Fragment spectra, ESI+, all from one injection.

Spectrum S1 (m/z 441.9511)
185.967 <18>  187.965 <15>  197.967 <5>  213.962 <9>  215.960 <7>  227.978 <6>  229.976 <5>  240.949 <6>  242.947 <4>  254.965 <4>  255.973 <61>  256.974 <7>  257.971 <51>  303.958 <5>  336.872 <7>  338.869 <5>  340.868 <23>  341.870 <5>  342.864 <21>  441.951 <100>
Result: Reads as inorganic or metal-containing ion. tR 5.6 min.

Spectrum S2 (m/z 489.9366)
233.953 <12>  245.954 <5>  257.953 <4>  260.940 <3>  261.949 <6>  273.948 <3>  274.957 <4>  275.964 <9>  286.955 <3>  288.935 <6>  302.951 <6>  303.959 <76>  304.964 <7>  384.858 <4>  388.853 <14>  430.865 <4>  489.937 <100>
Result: Reads as inorganic or metal-containing ion. tR 5.8 min.

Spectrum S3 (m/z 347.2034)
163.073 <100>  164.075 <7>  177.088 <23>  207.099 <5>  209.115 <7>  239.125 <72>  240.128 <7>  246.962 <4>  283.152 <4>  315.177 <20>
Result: [M+H]+ of C13H26N6O5; best candidate, uncertain: COCNc1nc(N(COC)COC)nc(N(COC)COC)n1. Likely class: Triazines. tR 5.9 min.
Assigned peaks: 163.073 C6H7N6+ | 177.088 C7H9N6+ | 207.099 C7H15N2O5+ | 209.115 C7H17N2O5+ | 315.177 C12H23N6O4+
Possible structures for C13H26N6O5 [M+H]+ (probability): 69% COCNc1nc(N(COC)COC)nc(N(COC)COC)n1 | 31% other

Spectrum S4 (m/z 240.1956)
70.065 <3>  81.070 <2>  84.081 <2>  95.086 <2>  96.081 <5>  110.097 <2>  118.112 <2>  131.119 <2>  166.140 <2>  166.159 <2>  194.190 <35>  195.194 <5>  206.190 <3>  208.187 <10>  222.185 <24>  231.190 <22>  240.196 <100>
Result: Tentative composition C14H26NO2+. tR 6.2 min.
Assigned peaks: 70.065 C4H8N+ | 81.070 C6H9+ | 84.081 C5H10N+ | 95.086 C7H11+ | 96.081 C6H10N+ | 110.097 C7H12N+ | 166.159 C11H20N+ | 194.190 C13H24N+ | 222.185 C14H24NO+ | 240.196 C14H26NO2+ (precursor)

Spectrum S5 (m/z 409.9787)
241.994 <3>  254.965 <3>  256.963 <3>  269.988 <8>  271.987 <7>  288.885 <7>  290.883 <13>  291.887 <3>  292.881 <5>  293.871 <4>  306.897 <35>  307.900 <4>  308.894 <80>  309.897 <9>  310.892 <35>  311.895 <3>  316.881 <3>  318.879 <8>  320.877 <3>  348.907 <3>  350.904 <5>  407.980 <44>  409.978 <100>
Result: Reads as inorganic or metal-containing ion. tR 6.2 min.

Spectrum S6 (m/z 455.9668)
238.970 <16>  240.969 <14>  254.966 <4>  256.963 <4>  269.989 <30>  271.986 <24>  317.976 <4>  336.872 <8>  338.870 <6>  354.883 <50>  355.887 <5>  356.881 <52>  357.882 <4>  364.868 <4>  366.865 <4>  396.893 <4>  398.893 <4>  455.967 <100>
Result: Reads as inorganic or metal-containing ion. tR 6.4 min.

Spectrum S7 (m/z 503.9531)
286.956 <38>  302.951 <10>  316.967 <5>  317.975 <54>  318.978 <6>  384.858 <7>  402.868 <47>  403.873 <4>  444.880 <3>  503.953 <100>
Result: Reads as inorganic or metal-containing ion. tR 6.6 min.

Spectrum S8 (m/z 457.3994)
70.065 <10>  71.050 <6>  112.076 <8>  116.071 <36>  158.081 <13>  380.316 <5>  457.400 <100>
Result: Tentative formulas, best first: C26H53N2O4+ (100% of fragment height). Top candidate: [M+H]+ of C26H52N2O4. If C26H53N2O4+: assigned ions: 380.316 C23H42NO3+, 158.081 C7H12NO3+, 116.071 C5H10NO2+, 112.076 C6H10NO+, 71.050 C4H7O+, 70.065 C4H8N+. tR 9.2 min.

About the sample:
Source: Mycale (sponge)
Material: frozen sponge tissue
Method: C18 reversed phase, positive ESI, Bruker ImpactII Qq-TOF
Extract: dichloromethane-methanol (1:1)
Setting: Solomon Islands
Data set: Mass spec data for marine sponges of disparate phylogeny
